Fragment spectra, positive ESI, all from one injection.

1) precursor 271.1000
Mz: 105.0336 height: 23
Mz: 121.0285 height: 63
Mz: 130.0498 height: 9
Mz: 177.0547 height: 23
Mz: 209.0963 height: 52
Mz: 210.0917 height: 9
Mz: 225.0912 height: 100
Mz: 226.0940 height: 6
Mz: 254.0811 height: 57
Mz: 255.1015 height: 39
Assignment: Small ions: 130.0498 C5H8NO3+. No formula scored well. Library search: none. Elutes at 4.7 min.

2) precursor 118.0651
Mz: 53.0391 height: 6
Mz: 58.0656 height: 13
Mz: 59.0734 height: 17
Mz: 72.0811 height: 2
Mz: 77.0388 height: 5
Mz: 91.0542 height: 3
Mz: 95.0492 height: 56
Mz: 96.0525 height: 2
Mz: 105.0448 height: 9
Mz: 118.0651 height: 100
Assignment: Ion formula probably C8H8N+. Elutes at 4.7 min.

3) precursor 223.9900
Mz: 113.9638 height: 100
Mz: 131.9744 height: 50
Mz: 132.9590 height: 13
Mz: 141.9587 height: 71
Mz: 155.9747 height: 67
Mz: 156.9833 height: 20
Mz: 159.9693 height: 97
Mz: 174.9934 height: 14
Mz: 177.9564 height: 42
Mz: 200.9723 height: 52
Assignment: Reads as inorganic or metal-containing ion. Elutes at 5.3 min.

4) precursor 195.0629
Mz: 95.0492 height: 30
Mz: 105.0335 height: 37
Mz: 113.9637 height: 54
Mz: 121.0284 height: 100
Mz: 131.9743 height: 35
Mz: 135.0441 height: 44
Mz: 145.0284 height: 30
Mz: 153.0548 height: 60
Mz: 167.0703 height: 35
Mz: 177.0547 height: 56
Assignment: Small ions: 153.0548 C8H9O3+, 95.0492 C6H7O+. No formula scored well. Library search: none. Elutes at 5.0 min.

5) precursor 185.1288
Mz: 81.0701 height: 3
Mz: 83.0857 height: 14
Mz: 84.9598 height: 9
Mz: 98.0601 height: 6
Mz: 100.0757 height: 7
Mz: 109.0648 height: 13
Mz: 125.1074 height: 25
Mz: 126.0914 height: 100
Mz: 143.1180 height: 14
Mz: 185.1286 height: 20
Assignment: Likely formula C9H16N2O2 ([M+H]+, ion C9H17N2O2+). Elutes at 4.9 min.
Ranked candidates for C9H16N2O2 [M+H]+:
- N-[3-(2-oxopyrrolidin-1-yl)propyl]acetamide, CC(=O)NCCCN1CCCC1=O, p=0.35
- something else, p=0.65
Peak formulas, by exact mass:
- 83.0857 = C6H11+
- 98.0601 = C5H8NO+ loss of C4H9NO
- 100.0757 = C5H10NO+ loss of C4H7NO
- 109.0648 = C7H9O+ loss of C2H8N2O
- 125.1074 = C7H13N2+ loss of C2H4O2
- 126.0914 = C7H12NO+ loss of C2H5NO
- 143.1180 = C7H15N2O+ loss of C2H2O
- 185.1286 = C9H17N2O2+ (precursor)

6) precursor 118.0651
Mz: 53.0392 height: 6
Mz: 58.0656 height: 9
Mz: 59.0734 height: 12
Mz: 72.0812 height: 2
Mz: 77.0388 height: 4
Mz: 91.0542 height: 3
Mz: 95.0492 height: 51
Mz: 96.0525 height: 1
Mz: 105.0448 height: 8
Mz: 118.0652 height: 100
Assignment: Ion formula probably C8H8N+. Elutes at 5.2 min.

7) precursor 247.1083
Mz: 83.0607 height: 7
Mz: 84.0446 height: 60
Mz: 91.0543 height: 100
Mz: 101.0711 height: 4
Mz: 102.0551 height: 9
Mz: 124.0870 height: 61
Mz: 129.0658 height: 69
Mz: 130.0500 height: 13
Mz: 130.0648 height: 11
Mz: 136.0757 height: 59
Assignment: Likely Antineoplaston A10, O=C1CCC(NC(=O)Cc2ccccc2)C(=O)N1 (C13H14N2O3, [M+H]+). Class: Carboxylic acids and derivatives. Elutes at 5.0 min.
Ranked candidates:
- Antineoplaston A10, O=C1CCC(NC(=O)Cc2ccccc2)C(=O)N1 as [M+H]+, p=0.79
- Phenylacetylglutamine, NC(=O)CCC(NC(=O)Cc1ccccc1)C(=O)O as [M+H-H2O]+, p=0.14
- something else, p=0.07
Peak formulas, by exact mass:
- 83.0607 = C4H7N2+
- 84.0446 = C4H6NO+
- 91.0543 = C7H7+ benzyl/tropylium
- 102.0551 = C4H8NO2+
- 129.0658 = C5H9N2O2+ (*NC1CCC(=O)NC1=O)
- 130.0500 = C5H8NO3+
- 130.0648 = C9H8N+
- 136.0757 = C8H10NO+ (*NC(=O)Cc1ccccc1)

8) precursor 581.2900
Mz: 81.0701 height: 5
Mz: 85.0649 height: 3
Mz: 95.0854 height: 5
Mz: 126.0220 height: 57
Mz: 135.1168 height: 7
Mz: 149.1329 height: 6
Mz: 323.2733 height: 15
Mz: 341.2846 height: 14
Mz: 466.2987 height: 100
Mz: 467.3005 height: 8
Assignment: Composition C26H49N2O8S2+; not identified further. Elutes at 4.8 min.

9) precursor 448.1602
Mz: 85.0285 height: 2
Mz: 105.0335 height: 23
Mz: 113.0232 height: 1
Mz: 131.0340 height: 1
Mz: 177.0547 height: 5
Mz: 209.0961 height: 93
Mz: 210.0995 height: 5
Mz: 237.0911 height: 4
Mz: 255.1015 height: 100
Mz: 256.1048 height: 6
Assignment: [M+NH4]+ of C22H22O9; probably Ketoprofen glucuronide, CC(C(=O)OC1OC(C(=O)O)C(O)C(O)C1O)c1cccc(C(=O)c2ccccc2)c1 or a near isomer. Class: Benzene and substituted derivatives. Elutes at 5.1 min.
Ranked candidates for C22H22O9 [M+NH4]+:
- Ketoprofen glucuronide, CC(C(=O)OC1OC(C(=O)O)C(O)C(O)C1O)c1cccc(C(=O)c2ccccc2)c1, p=0.75
- CC(C(=O)OC1C(O)OC(C(=O)O)C(O)C1O)c1cccc(C(=O)c2ccccc2)c1, p=0.05
- something else, p=0.20
Peak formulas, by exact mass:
- 105.0335 = C7H5O+
- 177.0547 = C10H9O3+
- 209.0961 = C15H13O+
- 255.1015 = C16H15O3+

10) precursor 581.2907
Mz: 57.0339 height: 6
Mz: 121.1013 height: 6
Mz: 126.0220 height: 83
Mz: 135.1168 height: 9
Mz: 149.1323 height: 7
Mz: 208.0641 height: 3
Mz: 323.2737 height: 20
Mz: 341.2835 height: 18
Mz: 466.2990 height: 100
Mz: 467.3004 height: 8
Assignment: Composition C26H49N2O8S2+; not identified further. Elutes at 5.2 min.
Peak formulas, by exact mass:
- 57.0339 = C3H5O+
- 121.1013 = C9H13+
- 126.0220 = C2H8NO3S+
- 135.1168 = C10H15+
- 149.1323 = C11H17+
- 323.2737 = C24H35+
- 341.2835 = C24H37O+

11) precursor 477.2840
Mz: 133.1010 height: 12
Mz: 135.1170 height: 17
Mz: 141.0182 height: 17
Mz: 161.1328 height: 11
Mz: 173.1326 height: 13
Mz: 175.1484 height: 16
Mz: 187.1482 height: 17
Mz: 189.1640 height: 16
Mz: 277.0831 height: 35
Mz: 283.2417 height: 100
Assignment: Ion formula probably C27H41O7+. Elutes at 4.8 min.
Peak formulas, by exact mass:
- 133.1010 = C10H13+
- 135.1170 = C10H15+
- 141.0182 = C6H5O4+
- 161.1328 = C12H17+
- 173.1326 = C13H17+
- 175.1484 = C13H19+
- 187.1482 = C14H19+
- 189.1640 = C14H21+
- 283.2417 = C21H31+

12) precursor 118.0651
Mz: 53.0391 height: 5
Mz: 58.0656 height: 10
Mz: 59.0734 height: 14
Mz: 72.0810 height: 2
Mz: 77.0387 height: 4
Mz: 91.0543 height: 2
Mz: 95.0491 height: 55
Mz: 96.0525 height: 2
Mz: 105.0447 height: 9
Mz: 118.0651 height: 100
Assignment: Ion formula probably C8H8N+. Elutes at 5.1 min.

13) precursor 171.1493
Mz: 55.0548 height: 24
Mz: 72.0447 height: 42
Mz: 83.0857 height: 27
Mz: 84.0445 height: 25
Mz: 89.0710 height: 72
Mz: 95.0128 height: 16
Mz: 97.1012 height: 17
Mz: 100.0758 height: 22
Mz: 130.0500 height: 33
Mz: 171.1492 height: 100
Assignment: [M+H]+ of C9H18N2O; a weak lead is 3-Cyclohexyl-1,1-dimethylurea, CN(C)C(=O)NC1CCCCC1 or something close to it. Elutes at 5.2 min.
Ranked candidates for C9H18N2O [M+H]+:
- 3-Cyclohexyl-1,1-dimethylurea, CN(C)C(=O)NC1CCCCC1, p=0.43
- something else, p=0.57
Peak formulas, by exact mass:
- 55.0548 = C4H7+
- 72.0447 = C3H6NO+ loss of C6H13N
- 83.0857 = C6H11+ loss of C3H8N2O
- 84.0445 = C4H6NO+ loss of C5H13N
- 89.0710 = C3H9N2O+ loss of C6H10
- 97.1012 = C7H13+ loss of C2H6N2O
- 100.0758 = C5H10NO+ loss of C4H9N
- 171.1492 = C9H19N2O+ (precursor)

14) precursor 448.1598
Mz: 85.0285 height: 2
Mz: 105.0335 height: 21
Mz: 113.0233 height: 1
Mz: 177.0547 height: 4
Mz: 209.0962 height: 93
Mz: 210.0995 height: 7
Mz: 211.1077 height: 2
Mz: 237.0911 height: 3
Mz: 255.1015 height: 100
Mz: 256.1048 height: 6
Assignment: [M+NH4]+ of C22H22O9; probably Ketoprofen glucuronide, CC(C(=O)OC1OC(C(=O)O)C(O)C(O)C1O)c1cccc(C(=O)c2ccccc2)c1 or a near isomer. Elutes at 4.8 min.
Ranked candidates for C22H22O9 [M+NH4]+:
- Ketoprofen glucuronide, CC(C(=O)OC1OC(C(=O)O)C(O)C(O)C1O)c1cccc(C(=O)c2ccccc2)c1, p=0.75
- CC(C(=O)OC1C(O)OC(C(=O)O)C(O)C1O)c1cccc(C(=O)c2ccccc2)c1, p=0.05
- something else, p=0.20
Peak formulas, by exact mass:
- 105.0335 = C7H5O+
- 177.0547 = C10H9O3+
- 209.0962 = C15H13O+
- 255.1015 = C16H15O3+

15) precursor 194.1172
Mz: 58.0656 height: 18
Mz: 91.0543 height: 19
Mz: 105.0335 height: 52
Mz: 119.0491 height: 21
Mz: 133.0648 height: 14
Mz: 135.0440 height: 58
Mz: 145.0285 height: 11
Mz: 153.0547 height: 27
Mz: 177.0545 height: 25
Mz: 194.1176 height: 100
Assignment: Ion formula probably C11H16NO2+. Elutes at 5.1 min.
Peak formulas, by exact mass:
- 58.0656 = C3H8N+
- 91.0543 = C7H7+
- 105.0335 = C7H5O+ loss of C4H11NO
- 119.0491 = C8H7O+ loss of C3H9NO
- 133.0648 = C9H9O+ loss of C2H7NO
- 135.0440 = C8H7O2+ loss of C3H9N
- 194.1176 = C11H16NO2+ (precursor)

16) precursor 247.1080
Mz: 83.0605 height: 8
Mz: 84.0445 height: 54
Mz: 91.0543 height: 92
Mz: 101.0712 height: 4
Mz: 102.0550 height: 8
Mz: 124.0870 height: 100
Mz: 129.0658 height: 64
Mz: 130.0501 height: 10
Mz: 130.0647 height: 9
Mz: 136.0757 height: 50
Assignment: Likely Antineoplaston A10, O=C1CCC(NC(=O)Cc2ccccc2)C(=O)N1 (C13H14N2O3, [M+H]+). Class: Carboxylic acids and derivatives. Elutes at 5.2 min.
Ranked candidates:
- Antineoplaston A10, O=C1CCC(NC(=O)Cc2ccccc2)C(=O)N1 as [M+H]+, p=0.78
- Phenylacetylglutamine, NC(=O)CCC(NC(=O)Cc1ccccc1)C(=O)O as [M+H-H2O]+, p=0.14
- something else, p=0.08
Peak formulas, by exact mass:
- 83.0605 = C4H7N2+
- 84.0445 = C4H6NO+
- 91.0543 = C7H7+ benzyl/tropylium
- 101.0712 = C4H9N2O+
- 102.0550 = C4H8NO2+
- 129.0658 = C5H9N2O2+ (*NC1CCC(=O)NC1=O)
- 130.0501 = C5H8NO3+
- 130.0647 = C9H8N+
- 136.0757 = C8H10NO+ (*NC(=O)Cc1ccccc1)

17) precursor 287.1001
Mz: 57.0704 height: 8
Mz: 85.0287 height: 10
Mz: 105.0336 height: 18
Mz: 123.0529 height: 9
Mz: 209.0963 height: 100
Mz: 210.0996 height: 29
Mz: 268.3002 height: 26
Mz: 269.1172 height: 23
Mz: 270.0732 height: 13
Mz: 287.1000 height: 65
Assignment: Composition C13H16N2NaO4+; not identified further. This scan alone may not settle the call. Elutes at 5.3 min.

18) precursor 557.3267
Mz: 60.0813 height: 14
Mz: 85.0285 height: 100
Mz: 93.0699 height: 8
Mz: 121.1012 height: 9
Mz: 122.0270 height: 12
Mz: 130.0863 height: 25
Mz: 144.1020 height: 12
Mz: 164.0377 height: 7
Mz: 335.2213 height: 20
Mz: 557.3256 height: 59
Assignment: Small ions: 144.1020 C7H14NO2+, 130.0863 C6H12NO2+, 121.1012 C9H13+, 93.0699 C7H9+, 85.0285 C4H5O2+, 60.0813 C3H10N+. Often a marker: 85.0285 (the acylcarnitine marker); isomers are possible. No formula scored well. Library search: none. Elutes at 4.6 min.

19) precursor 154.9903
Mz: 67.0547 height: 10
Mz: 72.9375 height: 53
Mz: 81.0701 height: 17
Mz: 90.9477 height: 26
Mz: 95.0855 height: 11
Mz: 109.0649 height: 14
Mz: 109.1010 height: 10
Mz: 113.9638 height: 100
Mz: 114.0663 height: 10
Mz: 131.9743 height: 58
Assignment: Reads as inorganic or metal-containing ion. Elutes at 5.3 min.

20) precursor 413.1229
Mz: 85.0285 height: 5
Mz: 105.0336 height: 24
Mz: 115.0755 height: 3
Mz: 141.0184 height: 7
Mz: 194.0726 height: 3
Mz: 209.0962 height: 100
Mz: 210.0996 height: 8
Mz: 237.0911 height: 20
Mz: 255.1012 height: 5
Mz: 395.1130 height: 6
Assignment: [M+H-H2O]+ of C22H22O9; a weak lead is Ketoprofen glucuronide, CC(C(=O)OC1OC(C(=O)O)C(O)C(O)C1O)c1cccc(C(=O)c2ccccc2)c1 or something close to it. Class: Benzene and substituted derivatives. Elutes at 5.1 min.
Ranked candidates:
- Ketoprofen glucuronide, CC(C(=O)OC1OC(C(=O)O)C(O)C(O)C1O)c1cccc(C(=O)c2ccccc2)c1 as [M+H-H2O]+, p=0.53
- CC(C(=O)OCC(O)C1OC(=O)C(O)=C1O)c1cccc(C(=O)c2ccccc2)c1 as [M+H]+, p=0.09
- something else, p=0.38
Peak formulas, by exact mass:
- 85.0285 = C4H5O2+
- 105.0336 = C7H5O+
- 141.0184 = C6H5O4+
- 209.0962 = C15H13O+
- 237.0911 = C16H13O2+
- 255.1012 = C16H15O3+
- 395.1130 = C22H19O7+ loss of H2O

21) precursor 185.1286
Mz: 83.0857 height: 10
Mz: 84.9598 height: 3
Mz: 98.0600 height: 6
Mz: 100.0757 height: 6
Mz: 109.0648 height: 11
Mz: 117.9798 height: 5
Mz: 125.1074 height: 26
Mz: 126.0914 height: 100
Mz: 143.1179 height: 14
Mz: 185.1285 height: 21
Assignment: Likely formula C9H16N2O2 ([M+H]+, ion C9H17N2O2+). Elutes at 5.0 min.
Ranked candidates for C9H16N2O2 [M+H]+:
- N-[3-(2-oxopyrrolidin-1-yl)propyl]acetamide, CC(=O)NCCCN1CCCC1=O, p=0.51
- something else, p=0.49
Peak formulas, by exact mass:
- 83.0857 = C6H11+
- 98.0600 = C5H8NO+ loss of C4H9NO
- 100.0757 = C5H10NO+ loss of C4H7NO
- 109.0648 = C7H9O+ loss of C2H8N2O
- 125.1074 = C7H13N2+ loss of C2H4O2
- 126.0914 = C7H12NO+ loss of C2H5NO
- 143.1179 = C7H15N2O+ loss of C2H2O
- 185.1285 = C9H17N2O2+ (precursor)

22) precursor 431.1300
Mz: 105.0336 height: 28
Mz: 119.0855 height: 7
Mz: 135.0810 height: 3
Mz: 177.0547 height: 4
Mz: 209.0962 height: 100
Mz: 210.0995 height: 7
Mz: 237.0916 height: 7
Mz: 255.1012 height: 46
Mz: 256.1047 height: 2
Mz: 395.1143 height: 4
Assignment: Small ions: 119.0855 C9H11+. Tentative formulas, best first: C17H23N2O11+ (88% of fragment height). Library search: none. Elutes at 5.3 min.

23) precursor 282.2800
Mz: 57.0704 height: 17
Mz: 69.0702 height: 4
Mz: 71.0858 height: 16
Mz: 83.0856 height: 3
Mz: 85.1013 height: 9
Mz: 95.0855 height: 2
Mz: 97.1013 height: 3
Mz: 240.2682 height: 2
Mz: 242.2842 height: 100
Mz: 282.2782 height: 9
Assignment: Ion formula probably C18H36NO+. Elutes at 5.3 min.
Ranked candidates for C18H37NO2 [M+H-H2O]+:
- N-[(2S,3R)-3-hydroxyhexadecan-2-yl]acetamide, CCCCCCCCCCCCCC(O)C(C)NC(C)=O, p=0.08
- N-(16-hydroxyhexadecyl)acetamide, CC(=O)NCCCCCCCCCCCCCCCCO, p=0.05
- N-(1-hydroxyhexadecan-2-yl)acetamide, CCCCCCCCCCCCCCC(CO)NC(C)=O, p=0.03
- something else, p=0.84
Peak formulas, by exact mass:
- 57.0704 = C4H9+
- 71.0858 = C5H11+
- 85.1013 = C6H13+
- 282.2782 = C18H36NO+ (precursor)

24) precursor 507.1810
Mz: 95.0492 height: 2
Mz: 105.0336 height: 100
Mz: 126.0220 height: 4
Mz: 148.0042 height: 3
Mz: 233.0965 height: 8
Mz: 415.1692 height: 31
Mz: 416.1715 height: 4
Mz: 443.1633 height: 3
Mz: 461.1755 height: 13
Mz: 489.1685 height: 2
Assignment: Mass differences fit CH2O2 to 461.1755. Tentative formulas, best first: C24H31N2O8S+ (89% of fragment height). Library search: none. Elutes at 4.9 min.

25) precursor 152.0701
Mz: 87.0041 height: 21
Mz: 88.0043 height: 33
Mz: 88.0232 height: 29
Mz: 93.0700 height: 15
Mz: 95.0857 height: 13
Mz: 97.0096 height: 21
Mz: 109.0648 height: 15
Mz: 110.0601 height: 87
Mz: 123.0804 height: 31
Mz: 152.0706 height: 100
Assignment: Likely formula C8H9NO2 ([M+H]+, ion C8H10NO2+). Elutes at 4.8 min.
Ranked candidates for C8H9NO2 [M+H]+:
- Acetaminophen, CC(=O)Nc1ccc(O)cc1, p=0.20
- 3-Acetamidophenol, CC(=O)Nc1cccc(O)c1, p=0.08
- something else, p=0.72
Peak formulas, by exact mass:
- 93.0700 = C7H9+ loss of CHNO2
- 109.0648 = C7H9O+ loss of HNCO
- 110.0601 = C6H8NO+ loss of C2H2O
- 152.0706 = C8H10NO2+ (precursor)

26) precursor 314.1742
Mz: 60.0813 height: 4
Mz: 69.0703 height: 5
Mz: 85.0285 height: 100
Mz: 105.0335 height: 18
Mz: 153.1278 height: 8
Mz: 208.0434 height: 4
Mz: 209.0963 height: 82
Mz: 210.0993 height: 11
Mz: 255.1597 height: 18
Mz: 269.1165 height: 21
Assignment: Ion formula probably C19H24NO3+. Elutes at 4.9 min.
Peak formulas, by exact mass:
- 60.0813 = C3H10N+
- 69.0703 = C5H9+
- 85.0285 = C4H5O2+
- 105.0335 = C7H5O+
- 153.1278 = C10H17O+
- 209.0963 = C15H13O+
- 269.1165 = C17H17O3+ loss of C2H7N

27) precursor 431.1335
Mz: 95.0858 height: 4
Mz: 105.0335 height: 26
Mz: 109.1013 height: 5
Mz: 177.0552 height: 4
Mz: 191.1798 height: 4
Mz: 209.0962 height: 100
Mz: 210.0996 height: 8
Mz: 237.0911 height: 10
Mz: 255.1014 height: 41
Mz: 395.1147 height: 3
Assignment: [M+H]+ of C22H22O9; a weak lead is Ketoprofen glucuronide, CC(C(=O)OC1OC(C(=O)O)C(O)C(O)C1O)c1cccc(C(=O)c2ccccc2)c1 or something close to it. Elutes at 4.7 min.
Ranked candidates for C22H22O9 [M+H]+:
- Ketoprofen glucuronide, CC(C(=O)OC1OC(C(=O)O)C(O)C(O)C1O)c1cccc(C(=O)c2ccccc2)c1, p=0.36
- CC(C(=O)OC1C(O)OC(C(=O)O)C(O)C1O)c1cccc(C(=O)c2ccccc2)c1, p=0.07
- CC(C(=O)OC1C(C(=O)O)OC(O)C(O)C1O)c1cccc(C(=O)c2ccccc2)c1, p=0.03
- CC(C(=O)OC1C(O)C(O)OC(C(=O)O)C1O)c1cccc(C(=O)c2ccccc2)c1, p=0.03
- something else, p=0.51
Peak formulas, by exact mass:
- 105.0335 = C7H5O+
- 109.1013 = C8H13+
- 209.0962 = C15H13O+
- 237.0911 = C16H13O2+
- 255.1014 = C16H15O3+

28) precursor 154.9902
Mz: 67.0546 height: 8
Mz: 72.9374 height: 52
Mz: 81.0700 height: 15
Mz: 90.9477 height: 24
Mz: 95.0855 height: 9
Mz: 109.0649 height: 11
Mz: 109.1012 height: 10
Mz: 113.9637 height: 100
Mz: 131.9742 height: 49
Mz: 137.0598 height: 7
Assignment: Reads as inorganic or metal-containing ion. Elutes at 4.6 min.

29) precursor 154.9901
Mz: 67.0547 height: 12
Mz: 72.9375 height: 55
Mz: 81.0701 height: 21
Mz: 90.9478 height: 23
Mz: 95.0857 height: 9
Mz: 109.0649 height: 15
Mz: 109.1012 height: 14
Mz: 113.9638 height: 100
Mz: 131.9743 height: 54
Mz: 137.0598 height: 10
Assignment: Reads as inorganic or metal-containing ion. Elutes at 4.9 min.

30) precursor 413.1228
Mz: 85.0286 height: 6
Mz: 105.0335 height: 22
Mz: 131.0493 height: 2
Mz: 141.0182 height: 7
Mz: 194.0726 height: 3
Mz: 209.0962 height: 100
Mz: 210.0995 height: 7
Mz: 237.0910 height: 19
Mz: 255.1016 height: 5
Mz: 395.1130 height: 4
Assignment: [M+H-H2O]+ of C22H22O9; a weak lead is Ketoprofen glucuronide, CC(C(=O)OC1OC(C(=O)O)C(O)C(O)C1O)c1cccc(C(=O)c2ccccc2)c1 or something close to it. Class: Benzene and substituted derivatives. Elutes at 4.7 min.
Ranked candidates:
- Ketoprofen glucuronide, CC(C(=O)OC1OC(C(=O)O)C(O)C(O)C1O)c1cccc(C(=O)c2ccccc2)c1 as [M+H-H2O]+, p=0.53
- CC(C(=O)OCC(O)C1OC(=O)C(O)=C1O)c1cccc(C(=O)c2ccccc2)c1 as [M+H]+, p=0.09
- something else, p=0.38
Peak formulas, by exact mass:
- 85.0286 = C4H5O2+
- 105.0335 = C7H5O+
- 141.0182 = C6H5O4+
- 209.0962 = C15H13O+
- 237.0910 = C16H13O2+
- 255.1016 = C16H15O3+
- 395.1130 = C22H19O7+ loss of H2O

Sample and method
Sample origin: Homo sapiens
Mass spectrometer: Q Exactive
Method: C18 positive ESI, Q Exactive
Material: urine
Clinical group: healthy
Extract: methanol
Dataset: Amerindians UrbanizationGradient
Keywords: feces, urine, skin, urban
